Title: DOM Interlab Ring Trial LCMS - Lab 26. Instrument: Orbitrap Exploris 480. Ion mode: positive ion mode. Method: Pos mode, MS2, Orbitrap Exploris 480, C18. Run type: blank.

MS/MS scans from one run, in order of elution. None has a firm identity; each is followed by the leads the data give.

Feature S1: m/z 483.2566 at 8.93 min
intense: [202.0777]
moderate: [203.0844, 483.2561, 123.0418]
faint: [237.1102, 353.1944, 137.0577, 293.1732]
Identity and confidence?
Candidate ion formulas, none certain: C23H40NaO9+, score 0.64. The first would be C23H40O9 as [M+Na]+. If C23H40NaO9+: peaks explained: 353.1944 C17H30NaO6+, 293.1732 C15H26NaO4+, 237.1102 C11H18NaO4+, 137.0577 C6H10NaO2+, 123.0418 C5H8NaO2+.

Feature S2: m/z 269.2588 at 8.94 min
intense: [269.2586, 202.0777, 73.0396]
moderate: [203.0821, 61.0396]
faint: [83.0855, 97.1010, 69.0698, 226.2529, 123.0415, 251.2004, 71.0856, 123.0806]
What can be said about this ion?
C16H33N2O+; most likely C16H32N2O as [M+H]+. No structure assigned. A better scan would help confirm this.
Annotated peaks: 69.0698 C5H9+; 71.0856 C5H11+ (loss of C11H22N2O); 73.0396 C2H5N2O+ (loss of C14H28); 83.0855 C6H11+ (loss of C10H22N2O); 97.1010 C7H13+ (loss of C9H20N2O); 123.0806 C8H11O+ (loss of C8H22N2); 226.2529 C15H32N+ (loss of HNCO); 269.2586 C16H33N2O+ (precursor)

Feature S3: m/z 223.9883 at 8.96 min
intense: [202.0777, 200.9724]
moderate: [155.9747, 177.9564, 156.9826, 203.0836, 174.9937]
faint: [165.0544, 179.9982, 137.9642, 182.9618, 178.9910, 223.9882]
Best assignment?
Reads as metal adduct ion.

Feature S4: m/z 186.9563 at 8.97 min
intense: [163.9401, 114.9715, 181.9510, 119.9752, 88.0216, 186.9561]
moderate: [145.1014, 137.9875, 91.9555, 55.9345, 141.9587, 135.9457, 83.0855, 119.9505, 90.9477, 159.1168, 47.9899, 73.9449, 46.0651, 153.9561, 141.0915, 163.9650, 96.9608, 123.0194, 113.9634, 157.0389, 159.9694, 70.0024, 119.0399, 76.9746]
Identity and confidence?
Reads as inorganic or metal-containing ion.

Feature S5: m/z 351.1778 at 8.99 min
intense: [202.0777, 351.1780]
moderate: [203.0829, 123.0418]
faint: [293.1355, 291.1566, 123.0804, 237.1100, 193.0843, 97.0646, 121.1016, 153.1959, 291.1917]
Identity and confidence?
Ion formula probably C17H28NaO6+.

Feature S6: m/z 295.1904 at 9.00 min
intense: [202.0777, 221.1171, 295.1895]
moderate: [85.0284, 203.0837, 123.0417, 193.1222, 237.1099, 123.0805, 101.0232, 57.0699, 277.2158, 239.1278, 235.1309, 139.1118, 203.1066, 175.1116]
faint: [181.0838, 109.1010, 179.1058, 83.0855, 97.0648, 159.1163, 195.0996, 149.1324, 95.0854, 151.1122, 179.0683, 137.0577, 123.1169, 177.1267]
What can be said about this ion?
Ion formula probably C17H27O4+. The call may need more than this one scan.

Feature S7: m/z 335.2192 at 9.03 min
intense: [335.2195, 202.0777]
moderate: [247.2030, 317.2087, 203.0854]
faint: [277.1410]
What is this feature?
Ion formula probably C18H32NaO4+. This ion alone may not settle the call.

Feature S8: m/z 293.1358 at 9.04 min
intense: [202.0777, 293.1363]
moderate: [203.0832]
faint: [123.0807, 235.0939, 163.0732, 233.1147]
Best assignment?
The ion is C14H22NaO5+. This ion alone may not settle the call.

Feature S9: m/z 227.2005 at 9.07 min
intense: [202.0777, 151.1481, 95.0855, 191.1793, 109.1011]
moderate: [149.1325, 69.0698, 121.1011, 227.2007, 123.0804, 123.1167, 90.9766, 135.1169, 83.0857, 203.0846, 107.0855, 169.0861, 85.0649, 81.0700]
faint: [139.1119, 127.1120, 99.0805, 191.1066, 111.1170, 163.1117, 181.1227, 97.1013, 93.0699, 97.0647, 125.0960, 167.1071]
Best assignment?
C14H27O2+; most likely C14H26O2 as [M+H]+. No structure assigned.
Annotated peaks: 69.0698 C5H9+ (loss of C9H18O2); 81.0700 C6H9+ (loss of C8H18O2); 83.0857 C6H11+ (loss of C8H16O2); 85.0649 C5H9O+ (loss of C9H18O); 93.0699 C7H9+ (loss of C7H18O2); 95.0855 C7H11+ (loss of C7H16O2); 97.0647 C6H9O+ (loss of C8H18O); 97.1013 C7H13+ (loss of C7H14O2); 99.0805 C6H11O+ (loss of C8H16O); 107.0855 C8H11+ (loss of C6H16O2); 109.1011 C8H13+ (loss of C6H14O2); 111.1170 C8H15+ (loss of C6H12O2); 121.1011 C9H13+ (loss of C5H14O2); 123.0804 C8H11O+ (loss of C6H16O); 123.1167 C9H15+ (loss of C5H12O2); 125.0960 C8H13O+ (loss of C6H14O); 127.1120 C8H15O+ (loss of C6H12O); 139.1119 C9H15O+ (loss of C5H12O); 149.1325 C11H17+ (loss of C3H10O2); 151.1481 C11H19+ (loss of C3H8O2); 191.1793 C14H23+ (loss of 2 H2O); 227.2007 C14H27O2+ (precursor)

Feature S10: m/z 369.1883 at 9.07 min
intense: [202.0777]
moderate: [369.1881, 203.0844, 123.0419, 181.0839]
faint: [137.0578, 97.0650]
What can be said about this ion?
Ion formula probably C17H30NaO7+.

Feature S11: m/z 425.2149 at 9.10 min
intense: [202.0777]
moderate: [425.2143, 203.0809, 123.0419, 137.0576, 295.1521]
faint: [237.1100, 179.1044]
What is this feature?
Ion formula probably C20H34NaO8+. The call may need more than this one scan.
Annotated peaks: 123.0419 C5H8NaO2+; 137.0576 C6H10NaO2+; 179.1044 C9H16NaO2+; 237.1100 C11H18NaO4+ (loss of C9H16O4); 295.1521 C14H24NaO5+ (loss of C6H10O3); 425.2143 C20H34NaO8+ (precursor)

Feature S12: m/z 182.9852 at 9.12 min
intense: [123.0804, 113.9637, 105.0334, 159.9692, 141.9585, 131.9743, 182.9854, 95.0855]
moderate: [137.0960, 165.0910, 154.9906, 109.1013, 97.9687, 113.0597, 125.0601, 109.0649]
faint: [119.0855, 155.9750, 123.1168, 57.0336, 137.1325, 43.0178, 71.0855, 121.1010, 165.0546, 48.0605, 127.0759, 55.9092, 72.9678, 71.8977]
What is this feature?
Probably not a sample metabolite as such: iron adduct ion, FeC5H7N2O2+. A better scan would help confirm this.

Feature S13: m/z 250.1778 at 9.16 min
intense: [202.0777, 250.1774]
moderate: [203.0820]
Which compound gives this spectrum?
The ion is C13H25NNaO2+. This ion alone may not settle the call. Much of the strong signal is not assigned to this ion.

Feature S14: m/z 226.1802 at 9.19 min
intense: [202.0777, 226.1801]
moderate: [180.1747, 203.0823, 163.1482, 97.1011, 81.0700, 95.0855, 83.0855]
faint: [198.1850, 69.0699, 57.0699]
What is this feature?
The ion is C13H24NO2+.

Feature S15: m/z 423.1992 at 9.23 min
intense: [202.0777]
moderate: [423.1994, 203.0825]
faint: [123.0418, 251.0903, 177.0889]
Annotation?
Ion formula probably C20H32NaO8+. A better scan would help confirm this.
Annotated peaks: 123.0418 C5H8NaO2+; 177.0889 C9H14NaO2+; 423.1994 C20H32NaO8+ (precursor)

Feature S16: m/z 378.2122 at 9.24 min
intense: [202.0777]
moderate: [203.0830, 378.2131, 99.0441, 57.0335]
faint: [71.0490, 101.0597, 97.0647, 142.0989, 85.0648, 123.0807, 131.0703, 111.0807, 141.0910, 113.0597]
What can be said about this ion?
Ion formula probably C17H32NO8+.
Structure candidates for C17H28O8 [M+NH4]+, most likely first: C(OCC(COCC1CO1)(COCC1CO1)COCC1CO1)C1CO1 (19%); other (81%)
Annotated peaks: 57.0335 C3H5O+; 71.0490 C4H7O+; 85.0648 C5H9O+; 97.0647 C6H9O+; 99.0441 C5H7O2+; 101.0597 C5H9O2+; 111.0807 C7H11O+; 113.0597 C6H9O2+; 123.0807 C8H11O+; 131.0703 C6H11O3+; 141.0910 C8H13O2+; 378.2131 C17H32NO8+ (precursor)
